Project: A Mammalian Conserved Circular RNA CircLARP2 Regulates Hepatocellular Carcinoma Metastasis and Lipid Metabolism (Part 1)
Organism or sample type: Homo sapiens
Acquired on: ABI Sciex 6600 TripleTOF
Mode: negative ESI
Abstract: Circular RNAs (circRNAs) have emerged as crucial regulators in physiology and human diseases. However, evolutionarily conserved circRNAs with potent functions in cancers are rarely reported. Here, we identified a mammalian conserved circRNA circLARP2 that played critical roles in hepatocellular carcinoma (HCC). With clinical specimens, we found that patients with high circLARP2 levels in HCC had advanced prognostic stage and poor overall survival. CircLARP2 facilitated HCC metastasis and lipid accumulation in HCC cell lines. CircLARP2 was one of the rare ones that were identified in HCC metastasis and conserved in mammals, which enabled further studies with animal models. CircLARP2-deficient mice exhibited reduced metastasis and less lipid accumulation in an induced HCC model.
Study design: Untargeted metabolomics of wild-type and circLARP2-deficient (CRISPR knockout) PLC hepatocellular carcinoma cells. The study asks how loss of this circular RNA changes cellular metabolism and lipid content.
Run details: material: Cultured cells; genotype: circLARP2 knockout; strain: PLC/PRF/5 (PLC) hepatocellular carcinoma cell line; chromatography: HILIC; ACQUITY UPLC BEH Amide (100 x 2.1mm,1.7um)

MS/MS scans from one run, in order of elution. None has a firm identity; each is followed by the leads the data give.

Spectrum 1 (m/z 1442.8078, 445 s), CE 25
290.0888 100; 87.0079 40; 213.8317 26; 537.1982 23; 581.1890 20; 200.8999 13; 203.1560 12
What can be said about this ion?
Ion formula probably C68H120N3O29-.
Possible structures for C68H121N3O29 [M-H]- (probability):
0.22 GD3 d18:1/16:0, CCCCCCCCCCCCCC=CC(O)C(COC1OC(CO)C(OC2OC(CO)C(O)C(OC3(C(=O)O)CC(O)C(NC(C)=O)C(C(O)C(CO)OC4(C(=O)O)CC(O)C(NC(C)=O)C(C(O)C(O)CO)O4)O3)C2O)C(O)C1O)NC(=O)CCCCCCCCCCCCCCC
0.04 GD3 d18:0/16:1, CCCCCCC=CCCCCCCCC(=O)NC(COC1OC(CO)C(OC2OC(CO)C(O)C(OC3(C(=O)O)CC(O)C(NC(C)=O)C(C(O)C(CO)OC4(C(=O)O)CC(O)C(NC(C)=O)C(C(O)C(O)CO)O4)O3)C2O)C(O)C1O)C(O)CCCCCCCCCCCCCCC
0.04 GD3 d20:1/14:0, CCCCCCCCCCCCCCCC=CC(O)C(COC1OC(CO)C(OC2OC(CO)C(O)C(OC3(C(=O)O)CC(O)C(NC(C)=O)C(C(O)C(CO)OC4(C(=O)O)CC(O)C(NC(C)=O)C(C(O)C(O)CO)O4)O3)C2O)C(O)C1O)NC(=O)CCCCCCCCCCCCC
0.03 GD3 d20:0/14:1, CCCCC=CCCCCCCCC(=O)NC(COC1OC(CO)C(OC2OC(CO)C(O)C(OC3(C(=O)O)CC(O)C(NC(C)=O)C(C(O)C(CO)OC4(C(=O)O)CC(O)C(NC(C)=O)C(C(O)C(O)CO)O4)O3)C2O)C(O)C1O)C(O)CCCCCCCCCCCCCCCCC
0.67 something else
Annotated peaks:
203.1560 C13H19N2-
290.0888 C11H16NO8-

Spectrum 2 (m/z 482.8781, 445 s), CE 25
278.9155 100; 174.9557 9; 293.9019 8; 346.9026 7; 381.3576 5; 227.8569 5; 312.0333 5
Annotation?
Likely inorganic or metal-containing ion.

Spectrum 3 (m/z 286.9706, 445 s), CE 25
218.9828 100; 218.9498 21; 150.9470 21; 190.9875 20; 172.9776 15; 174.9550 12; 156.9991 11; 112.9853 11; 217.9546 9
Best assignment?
Likely inorganic or metal-containing ion.

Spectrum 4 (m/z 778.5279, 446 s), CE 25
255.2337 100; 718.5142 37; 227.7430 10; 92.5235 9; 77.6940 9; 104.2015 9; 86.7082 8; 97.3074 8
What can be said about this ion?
Ion formula probably C40H77NO11P-. This scan alone may not settle the call.
Annotated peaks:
255.2337 C16H31O2-

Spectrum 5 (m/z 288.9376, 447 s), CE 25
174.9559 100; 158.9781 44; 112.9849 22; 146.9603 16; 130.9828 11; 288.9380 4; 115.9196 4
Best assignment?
Likely inorganic or metal-containing ion.

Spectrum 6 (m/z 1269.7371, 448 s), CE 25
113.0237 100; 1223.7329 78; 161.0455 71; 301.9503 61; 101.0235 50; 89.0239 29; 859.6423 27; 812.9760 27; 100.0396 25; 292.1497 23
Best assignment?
Ion formula probably C61H109N2O25-.

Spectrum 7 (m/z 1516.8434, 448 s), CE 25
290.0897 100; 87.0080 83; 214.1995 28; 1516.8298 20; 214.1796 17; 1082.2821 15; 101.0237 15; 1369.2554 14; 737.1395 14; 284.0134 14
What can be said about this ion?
Likely formula C71H127N3O31 ([M-H]-, ion C71H126N3O31-).
Possible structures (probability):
0.29 GM1 d18:1/16:0, CCCCCCCCCCCCCC=CC(O)C(COC1OC(CO)C(OC2OC(CO)C(OC3OC(CO)C(O)C(OC4OC(CO)C(O)C(O)C4O)C3NC(C)=O)C(OC3(C(=O)O)CC(O)C(NC(C)=O)C(C(O)C(O)CO)O3)C2O)C(O)C1O)NC(=O)CCCCCCCCCCCCCCC as [M-H]-
0.06 GM1 d20:0/14:1, CCCCC=CCCCCCCCC(=O)NC(COC1OC(CO)C(OC2OC(CO)C(OC3OC(CO)C(O)C(OC4OC(CO)C(O)C(O)C4O)C3NC(C)=O)C(OC3(C(=O)O)CC(O)C(NC(C)=O)C(C(O)C(O)CO)O3)C2O)C(O)C1O)C(O)CCCCCCCCCCCCCCCCC as [M-H]-
0.06 GD3 d18:1/18:0, CCCCCCCCCCCCCC=CC(O)C(COC1OC(CO)C(OC2OC(CO)C(O)C(OC3(C(=O)O)CC(O)C(NC(C)=O)C(C(O)C(CO)OC4(C(=O)O)CC(O)C(NC(C)=O)C(C(O)C(O)CO)O4)O3)C2O)C(O)C1O)NC(=O)CCCCCCCCCCCCCCCCC as [M+HCOO]-
0.04 CCCCCCCCCCCCCC=CC(O)C(COC1OC(CO)C(OC2OC(CO)C(O)C(OC3OC(CO)C(O)C(OC4OC(COC5(C(=O)O)CC(O)C(NC(C)=O)C(C(O)C(O)CO)O5)C(O)C(O)C4O)C3NC(C)=O)C2O)C(O)C1O)NC(=O)CCCCCCCCCCCCCCC as [M-H]-
0.55 something else
Annotated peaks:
290.0897 C11H16NO8-
1516.8298 C71H126N3O31- (precursor)

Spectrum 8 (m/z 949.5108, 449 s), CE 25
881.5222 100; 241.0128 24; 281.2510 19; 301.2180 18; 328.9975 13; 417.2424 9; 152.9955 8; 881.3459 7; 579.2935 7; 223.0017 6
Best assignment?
Tentatively the lipid PI 38:6 (C47H79O13P, [M-H+HCOONa]-). This ion alone may not settle the call.
Annotated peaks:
301.2180 C20H29O2-
579.2935 C25H49NaO11P-
881.5222 C47H78O13P-

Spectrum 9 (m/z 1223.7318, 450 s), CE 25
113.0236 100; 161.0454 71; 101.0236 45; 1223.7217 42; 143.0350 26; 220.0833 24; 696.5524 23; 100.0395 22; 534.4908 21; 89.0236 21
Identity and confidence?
Ion formula probably C60H107N2O23-.

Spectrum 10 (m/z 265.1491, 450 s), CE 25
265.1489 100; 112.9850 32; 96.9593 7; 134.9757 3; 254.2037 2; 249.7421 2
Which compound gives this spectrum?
Ion formula C12H25O4S-; adduct and structure open.

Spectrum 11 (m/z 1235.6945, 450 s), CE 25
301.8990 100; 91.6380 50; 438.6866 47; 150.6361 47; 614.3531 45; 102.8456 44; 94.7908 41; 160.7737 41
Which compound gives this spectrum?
Ion formula probably C58H104N2NaO24-. This ion alone may not settle the call. Some main peaks are unassigned, so the spectrum may be mixed.

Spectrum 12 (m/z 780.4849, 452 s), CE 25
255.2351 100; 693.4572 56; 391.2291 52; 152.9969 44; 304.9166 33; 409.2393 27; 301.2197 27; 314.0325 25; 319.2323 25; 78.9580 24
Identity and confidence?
Ion formula C42H71NO10P-; adduct and structure open.

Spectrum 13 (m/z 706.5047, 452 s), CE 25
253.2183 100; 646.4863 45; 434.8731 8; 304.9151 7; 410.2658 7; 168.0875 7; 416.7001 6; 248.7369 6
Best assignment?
Likely the lipid PC O-28:1 (C36H72NO7P, [M+HCOO]-).
Annotated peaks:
168.0875 C5H14NO5-
253.2183 C16H29O2-

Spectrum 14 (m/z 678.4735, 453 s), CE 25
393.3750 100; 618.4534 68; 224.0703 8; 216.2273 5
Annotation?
Tentatively the lipid LPC 26:1 (C34H68NO7P, [M+HCOO]-).
Annotated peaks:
224.0703 C7H15NO5P-
393.3750 C26H49O2-
618.4534 C33H65NO7P-

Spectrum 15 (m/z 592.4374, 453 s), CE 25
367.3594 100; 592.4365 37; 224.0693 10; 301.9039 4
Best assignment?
Ion formula probably C31H63NO7P-. Class: Glycerophospholipids.
Annotated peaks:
224.0693 C7H15NO5P-
367.3594 C24H47O2-
592.4365 C31H63NO7P- (precursor)

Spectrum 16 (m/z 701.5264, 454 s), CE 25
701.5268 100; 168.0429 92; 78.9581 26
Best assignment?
Ion formula probably C38H74N2O7P-. This ion alone may not settle the call.
Annotated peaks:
168.0429 C4H11NO4P-
701.5268 C38H74N2O7P- (precursor)

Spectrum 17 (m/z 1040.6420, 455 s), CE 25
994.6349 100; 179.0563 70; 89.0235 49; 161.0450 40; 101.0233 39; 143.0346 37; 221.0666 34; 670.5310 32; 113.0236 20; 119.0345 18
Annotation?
Ion formula probably C51H94NO20-. This scan alone may not settle the call.
Annotated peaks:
119.0345 C4H7O4-
143.0346 C6H7O4-
179.0563 C6H11O6-
221.0666 C8H13O7-
994.6349 C50H92NO18-

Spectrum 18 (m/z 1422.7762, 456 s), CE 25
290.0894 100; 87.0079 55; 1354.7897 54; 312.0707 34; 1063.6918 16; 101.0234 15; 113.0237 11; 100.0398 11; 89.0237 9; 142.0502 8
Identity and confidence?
Tentatively CCCCCCCCCCCCCC=CC(O)C(COC1OC(CO)C(OC2OC(CO)C(OC3OC(COC4(C(=O)O)CC(O)C(NC(C)=O)C(C(O)C(O)CO)O4)C(O)C(O)C3NC(C)=O)C(O)C2O)C(O)C1O)NC(=O)CCCCCCCCCCCCCCC or a related isomer (C65H117N3O26, [M-H+HCOONa]-). Class: Sphingolipids. This ion alone may not settle the call.
Annotated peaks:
100.0398 C4H6NO2-
113.0237 C3H3N3O2-•
290.0894 C11H16NO8-
312.0707 C11H15NNaO8-

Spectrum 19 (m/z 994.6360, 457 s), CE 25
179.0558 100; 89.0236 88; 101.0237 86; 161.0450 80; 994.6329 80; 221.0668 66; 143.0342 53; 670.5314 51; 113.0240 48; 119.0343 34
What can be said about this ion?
Tentatively iGb3Cer d18:1/14:0, CCCCCCCCCCCCCC=CC(O)C(COC1OC(CO)C(OC2OC(CO)C(O)C(OC3OC(CO)C(O)C(O)C3O)C2O)C(O)C1O)NC(=O)CCCCCCCCCCCCC or a related isomer (C50H93NO18, [M-H]-).

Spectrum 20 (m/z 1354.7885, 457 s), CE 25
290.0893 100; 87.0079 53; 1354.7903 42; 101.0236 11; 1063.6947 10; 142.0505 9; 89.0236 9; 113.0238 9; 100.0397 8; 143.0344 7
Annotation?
Tentatively CCCCCCCCCCCCCC=CC(O)C(COC1OC(CO)C(OC2OC(CO)C(OC3OC(COC4(C(=O)O)CC(O)C(NC(C)=O)C(C(O)C(O)CO)O4)C(O)C(O)C3NC(C)=O)C(O)C2O)C(O)C1O)NC(=O)CCCCCCCCCCCCCCC or a related isomer (C65H117N3O26, [M-H]-). Class: Sphingolipids.
Possible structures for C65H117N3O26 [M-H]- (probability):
0.30 GM2 d18:1/16:0, CCCCCCCCCCCCCC=CC(O)C(COC1OC(CO)C(OC2OC(CO)C(OC3OC(CO)C(O)C(O)C3NC(C)=O)C(OC3(C(=O)O)CC(O)C(NC(C)=O)C(C(O)C(O)CO)O3)C2O)C(O)C1O)NC(=O)CCCCCCCCCCCCCCC
0.23 GM2 d20:1/14:0, CCCCCCCCCCCCCCCC=CC(O)C(COC1OC(CO)C(OC2OC(CO)C(OC3OC(CO)C(O)C(O)C3NC(C)=O)C(OC3(C(=O)O)CC(O)C(NC(C)=O)C(C(O)C(O)CO)O3)C2O)C(O)C1O)NC(=O)CCCCCCCCCCCCC
0.03 CCCCCCCCCCCCCC=CC(O)C(COC1OC(CO)C(OC2OC(CO)C(OC3OC(COC4(C(=O)O)CC(O)C(NC(C)=O)C(C(O)C(O)CO)O4)C(O)C(O)C3NC(C)=O)C(O)C2O)C(O)C1O)NC(=O)CCCCCCCCCCCCCCC
0.44 something else
Annotated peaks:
142.0505 C6H8NO3-
290.0893 C11H16NO8-
1354.7903 C65H116N3O26- (precursor)

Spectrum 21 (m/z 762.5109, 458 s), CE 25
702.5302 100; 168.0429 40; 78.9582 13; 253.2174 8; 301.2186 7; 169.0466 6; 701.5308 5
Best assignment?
Ion formula C43H73NO8P-; adduct and structure open. The spectrum may be mixed.

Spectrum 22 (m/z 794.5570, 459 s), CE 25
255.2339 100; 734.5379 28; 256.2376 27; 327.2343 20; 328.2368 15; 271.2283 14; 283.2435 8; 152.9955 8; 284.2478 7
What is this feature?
Tentatively the lipid PC 32:0;O (C40H80NO9P, [M+HCOO]-). The spectrum may be mixed.
Annotated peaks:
152.9955 C3H6O5P-
255.2339 C16H31O2-
271.2283 C16H31O3-
283.2435 C21H31-
327.2343 C22H31O2-
734.5379 C39H77NO9P-

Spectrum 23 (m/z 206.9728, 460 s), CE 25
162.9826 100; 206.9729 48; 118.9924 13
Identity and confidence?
Likely inorganic or metal-containing ion. This scan alone may not settle the call.

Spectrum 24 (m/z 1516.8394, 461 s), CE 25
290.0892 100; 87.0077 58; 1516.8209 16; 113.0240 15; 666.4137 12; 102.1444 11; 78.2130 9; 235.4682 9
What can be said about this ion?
Likely formula C71H127N3O31 ([M-H]-, ion C71H126N3O31-).
Possible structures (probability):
0.19 GM1 d18:1/16:0, CCCCCCCCCCCCCC=CC(O)C(COC1OC(CO)C(OC2OC(CO)C(OC3OC(CO)C(O)C(OC4OC(CO)C(O)C(O)C4O)C3NC(C)=O)C(OC3(C(=O)O)CC(O)C(NC(C)=O)C(C(O)C(O)CO)O3)C2O)C(O)C1O)NC(=O)CCCCCCCCCCCCCCC as [M-H]-
0.04 GM1b d18:1/16:0, CCCCCCCCCCCCCC=CC(O)C(COC1OC(CO)C(OC2OC(CO)C(OC3OC(CO)C(O)C(OC4OC(CO)C(O)C(OC5(C(=O)O)CC(O)C(NC(C)=O)C(C(O)C(O)CO)O5)C4O)C3NC(C)=O)C(O)C2O)C(O)C1O)NC(=O)CCCCCCCCCCCCCCC as [M-H]-
0.04 GD3 d18:1/18:0, CCCCCCCCCCCCCC=CC(O)C(COC1OC(CO)C(OC2OC(CO)C(O)C(OC3(C(=O)O)CC(O)C(NC(C)=O)C(C(O)C(CO)OC4(C(=O)O)CC(O)C(NC(C)=O)C(C(O)C(O)CO)O4)O3)C2O)C(O)C1O)NC(=O)CCCCCCCCCCCCCCCCC as [M+HCOO]-
0.73 something else
Annotated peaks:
113.0240 C5H5O3-
290.0892 C11H16NO8-

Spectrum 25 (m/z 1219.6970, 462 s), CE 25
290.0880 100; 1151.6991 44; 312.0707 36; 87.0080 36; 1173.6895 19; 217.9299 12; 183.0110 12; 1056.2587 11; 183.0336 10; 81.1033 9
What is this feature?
Ion formula probably C58H104N2NaO23-. This ion alone may not settle the call.

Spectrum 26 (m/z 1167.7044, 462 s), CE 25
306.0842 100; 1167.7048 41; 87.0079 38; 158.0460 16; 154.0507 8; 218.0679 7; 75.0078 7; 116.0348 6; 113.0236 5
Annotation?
Likely formula C57H104N2O22 ([M-H]-, ion C57H103N2O22-).
Possible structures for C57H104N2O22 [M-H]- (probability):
0.43 CCCCCCCCCCCCCC=CC(O)C(COC1OC(CO)C(OC2OC(CO)C(O)C(OC3(C(=O)O)CC(O)C(NC(=O)CO)C(C(O)C(O)CO)O3)C2O)C(O)C1O)NC(=O)CCCCCCCCCCCCCCC
0.57 something else
Annotated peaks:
116.0348 C4H6NO3-
154.0507 C7H8NO3-
158.0460 C6H8NO4-
218.0679 C8H12NO6-
306.0842 C11H16NO9-
1167.7048 C57H103N2O22- (precursor)

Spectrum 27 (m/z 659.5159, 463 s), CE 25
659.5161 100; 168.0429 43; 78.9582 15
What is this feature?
Likely the lipid SM 31:1;O2 (C36H73N2O6P, [M-H]-).
Annotated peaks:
168.0429 C4H11NO4P-
659.5161 C36H72N2O6P- (precursor)

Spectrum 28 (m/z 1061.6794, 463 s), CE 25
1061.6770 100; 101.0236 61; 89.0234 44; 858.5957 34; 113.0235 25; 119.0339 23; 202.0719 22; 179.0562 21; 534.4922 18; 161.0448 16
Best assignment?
Ion formula probably C54H97N2O18-.

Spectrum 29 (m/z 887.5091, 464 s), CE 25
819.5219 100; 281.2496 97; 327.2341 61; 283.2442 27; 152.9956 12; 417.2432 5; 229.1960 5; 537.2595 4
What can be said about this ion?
Ion formula probably C47H77NaO12P-.
Annotated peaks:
229.1960 C17H25-
281.2496 C18H33O2-
283.2442 C21H31-
327.2341 C22H31O2-
819.5219 C46H76O10P-

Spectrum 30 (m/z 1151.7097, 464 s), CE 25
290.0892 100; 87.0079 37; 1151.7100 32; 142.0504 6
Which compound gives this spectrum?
Likely formula C57H104N2O21 ([M-H]-, ion C57H103N2O21-). Class: Sphingolipids.
Possible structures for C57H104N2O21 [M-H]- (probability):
0.30 GM3 d18:1/16:0, CCCCCCCCCCCCCC=CC(O)C(COC1OC(CO)C(OC2OC(CO)C(O)C(OC3(C(=O)O)CC(O)C(NC(C)=O)C(C(O)C(O)CO)O3)C2O)C(O)C1O)NC(=O)CCCCCCCCCCCCCCC
0.10 GM3 d20:1/14:0, CCCCCCCCCCCCCCCC=CC(O)C(COC1OC(CO)C(OC2OC(CO)C(O)C(OC3(C(=O)O)CC(O)C(NC(C)=O)C(C(O)C(O)CO)O3)C2O)C(O)C1O)NC(=O)CCCCCCCCCCCCC
0.03 CCCCCCCCCCCCCCC=CC(O)C(COC1OC(CO)C(OC2OC(CO)C(O)C(OC3(C(=O)O)CC(O)C(NC(C)=O)C(C(O)C(O)CO)O3)C2O)C(O)C1O)NC(=O)CCCCCCCCCCCCCC
0.03 CCCCCCCCCC=CC(O)C(COC1OC(CO)C(OC2OC(CO)C(O)C(OC3(C(=O)O)CC(O)C(NC(C)=O)C(C(O)C(O)CO)O3)C2O)C(O)C1O)NC(=O)CCCCCCCCCCCCCCCCCCC
0.54 something else
Annotated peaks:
290.0892 C11H16NO8-
1151.7100 C57H103N2O21- (precursor)

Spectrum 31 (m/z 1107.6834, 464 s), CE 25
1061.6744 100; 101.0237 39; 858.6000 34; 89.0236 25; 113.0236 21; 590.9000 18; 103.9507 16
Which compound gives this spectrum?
Ion formula probably C55H99N2O20-. This ion alone may not settle the call.
Annotated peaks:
101.0237 C4H5O3-
858.6000 C46H84NO13-
1061.6744 C54H97N2O18-

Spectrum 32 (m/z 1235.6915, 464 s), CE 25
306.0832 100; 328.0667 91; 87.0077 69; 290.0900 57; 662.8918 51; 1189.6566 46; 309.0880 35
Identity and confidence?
Ion formula probably C58H104N2NaO24-. This ion alone may not settle the call.
Annotated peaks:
290.0900 C11H16NO8-
306.0832 C11H16NO9-
328.0667 C11H15NNaO9-

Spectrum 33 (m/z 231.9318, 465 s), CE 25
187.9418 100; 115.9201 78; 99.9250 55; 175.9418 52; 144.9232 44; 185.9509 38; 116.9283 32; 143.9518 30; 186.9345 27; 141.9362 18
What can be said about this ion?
Likely inorganic or metal-containing ion.

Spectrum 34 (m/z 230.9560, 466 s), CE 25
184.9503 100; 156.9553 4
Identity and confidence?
Likely inorganic or metal-containing ion.
